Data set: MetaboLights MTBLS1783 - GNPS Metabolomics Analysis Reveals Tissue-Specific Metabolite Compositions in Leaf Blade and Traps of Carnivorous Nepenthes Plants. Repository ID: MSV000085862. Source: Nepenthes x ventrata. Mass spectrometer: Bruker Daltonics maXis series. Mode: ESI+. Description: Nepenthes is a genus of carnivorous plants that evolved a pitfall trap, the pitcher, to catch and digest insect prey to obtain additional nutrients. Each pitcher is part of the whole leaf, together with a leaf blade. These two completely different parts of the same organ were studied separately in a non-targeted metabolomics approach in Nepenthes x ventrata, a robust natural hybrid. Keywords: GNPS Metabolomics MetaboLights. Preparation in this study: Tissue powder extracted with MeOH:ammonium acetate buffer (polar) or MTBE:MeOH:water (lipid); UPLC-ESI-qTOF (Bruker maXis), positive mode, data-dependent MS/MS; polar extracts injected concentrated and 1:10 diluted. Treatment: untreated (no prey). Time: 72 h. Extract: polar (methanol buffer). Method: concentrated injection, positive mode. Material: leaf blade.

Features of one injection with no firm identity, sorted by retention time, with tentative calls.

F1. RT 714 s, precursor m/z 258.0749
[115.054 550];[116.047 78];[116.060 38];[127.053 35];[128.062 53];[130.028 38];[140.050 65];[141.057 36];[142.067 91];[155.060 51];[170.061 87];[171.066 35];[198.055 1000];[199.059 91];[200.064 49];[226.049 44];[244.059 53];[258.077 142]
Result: Ion formula C14H12NO4+; adduct and structure open. A better scan would help confirm this.

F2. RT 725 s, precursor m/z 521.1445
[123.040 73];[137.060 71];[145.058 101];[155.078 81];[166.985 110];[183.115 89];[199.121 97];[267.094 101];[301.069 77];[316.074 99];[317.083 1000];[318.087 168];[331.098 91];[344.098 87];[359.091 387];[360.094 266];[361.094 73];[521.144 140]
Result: Losses from the precursor: C6H10O5 to 359.091. Small ions: 137.060 C8H9O2+. Formula: undetermined. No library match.

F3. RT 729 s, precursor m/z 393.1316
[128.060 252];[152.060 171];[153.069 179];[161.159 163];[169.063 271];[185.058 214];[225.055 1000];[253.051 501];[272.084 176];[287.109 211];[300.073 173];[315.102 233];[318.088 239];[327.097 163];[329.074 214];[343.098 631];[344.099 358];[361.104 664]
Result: Tentative composition C23H21O6+. A better scan would help confirm this.

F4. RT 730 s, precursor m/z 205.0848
[91.054 255] = C7H7+;[105.070 82] = C8H9+;[115.054 304] = C9H7+;[119.049 108] = C8H7O+;[121.028 158] = C7H5O2+;[145.064 305] = C10H9O+;[147.044 392] = C9H7O2+;[155.060 85];[161.060 139];[162.066 68];[173.062 70];[174.066 291];[175.038 101] = C10H7O3+;[177.092 139];[189.054 140] = C11H9O3+;[190.063 1000];[191.065 143];[205.085 616] = precursor
Result: Ion C12H13O3+, likely [M+H]+ of C12H12O3; structure open.
Candidates for C12H12O3 [M+H]+, with the chance of each: 6,8-dimethoxynaphthalen-1-ol, COc1cc(OC)c2c(O)cccc2c1: 0.20; not listed: 0.80

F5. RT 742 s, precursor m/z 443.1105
[119.047 57];[123.044 70] = C7H7O2+;[127.039 43] = C6H7O3+;[147.044 104] = C9H7O2+;[153.015 44];[165.052 41];[207.081 42];[234.073 39];[235.076 112];[249.053 42] = C16H9O3+;[250.064 36];[263.069 168] = C17H11O3+;[279.061 56];[291.065 1000] = C18H11O4+;[292.071 281] = C18H12O4+•;[293.079 76] = C18H13O4+;[321.078 44];[443.111 285] = precursor
Result: Tentative composition C26H19O7+.

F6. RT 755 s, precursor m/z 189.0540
[57.035 99];[66.043 88];[75.022 88];[77.040 96];[89.038 310] = C7H5+;[93.033 137] = C6H5O+;[105.069 148] = C8H9+;[105.090 104];[115.056 384];[118.045 96];[120.984 126];[121.027 1000] = C7H5O2+;[133.064 184] = C9H9O+;[134.067 270];[161.058 537] = C10H9O2+;[162.062 88];[171.039 151];[189.053 648] = precursor
Result: Tentatively Plumbagin, CC1=CC(=O)c2c(O)cccc2C1=O or a related isomer (C11H8O3, [M+H]+). A better scan would help confirm this.
Candidates for C11H8O3 [M+H]+, with the chance of each: Plumbagin, CC1=CC(=O)c2c(O)cccc2C1=O: 0.30; Isoplumbagin, CC1=CC(=O)c2cccc(O)c2C1=O: 0.06; not listed: 0.64

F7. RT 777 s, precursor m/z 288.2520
[45.034 164] = C2H5O+;[57.085 113];[70.064 255];[79.053 96] = C6H7+;[81.031 104];[81.079 118];[88.075 1000] = C4H10NO+;[106.086 84] = C4H12NO2+;[106.096 108];[107.047 84];[123.045 169];[133.101 108] = C10H13+;[135.044 106];[152.053 94];[187.144 99];[227.201 318] = C14H27O2+;[229.044 89];[251.930 84]
Result: Tentatively Lauryl diethanolamide, CCCCCCCCCCCC(=O)N(CCO)CCO or a related isomer (C16H33NO3, [M+H]+).
Candidates for C16H33NO3 [M+H]+, with the chance of each: Lauryl diethanolamide, CCCCCCCCCCCC(=O)N(CCO)CCO: 0.58; not listed: 0.42

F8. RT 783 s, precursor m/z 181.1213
[55.019 158] = C3H3O+;[55.054 681] = C4H7+;[57.070 551] = C4H9+;[79.055 121] = C6H7+;[81.070 208] = C6H9+;[95.085 248] = C7H11+;[97.063 170];[97.991 114];[105.070 145] = C8H9+;[107.085 147] = C8H11+;[111.043 1000] = C6H7O2+;[112.046 172];[115.054 156] = C9H7+;[125.059 513] = C7H9O2+;[135.078 431];[135.116 114] = C10H15+;[145.103 161];[181.123 109] = precursor
Result: Ion C11H17O2+, likely [M+H]+ of C11H16O2; structure open.
